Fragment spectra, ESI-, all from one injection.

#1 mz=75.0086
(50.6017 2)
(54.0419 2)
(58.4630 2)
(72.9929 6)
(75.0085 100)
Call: Composition C2H3O3-; not identified further. A better scan would help confirm this. Elutes at 1.5 min. CE 35.

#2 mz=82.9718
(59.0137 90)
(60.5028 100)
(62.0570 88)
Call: Likely inorganic or metal-containing ion. A better scan would help confirm this. Elutes at 1.5 min. CE 35.

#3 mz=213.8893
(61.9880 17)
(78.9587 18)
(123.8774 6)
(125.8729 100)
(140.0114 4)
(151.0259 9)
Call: Likely inorganic or metal-containing ion. Elutes at 1.5 min. CE 35.

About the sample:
Organism or sample type: Homo sapiens
MS platform: Thermo Fusion Tribrid Orbitrap
Treatment: before FMT-AID
Material: colon biopsy
Clinical group: ulcerative colitis
Sample metadata: factor: Pre-FMT; chromatography: Reversed phase; ACQUITY UPLC CSH C18 (100 x 1 mm, 1.7 um); sample source: Biopsy
Data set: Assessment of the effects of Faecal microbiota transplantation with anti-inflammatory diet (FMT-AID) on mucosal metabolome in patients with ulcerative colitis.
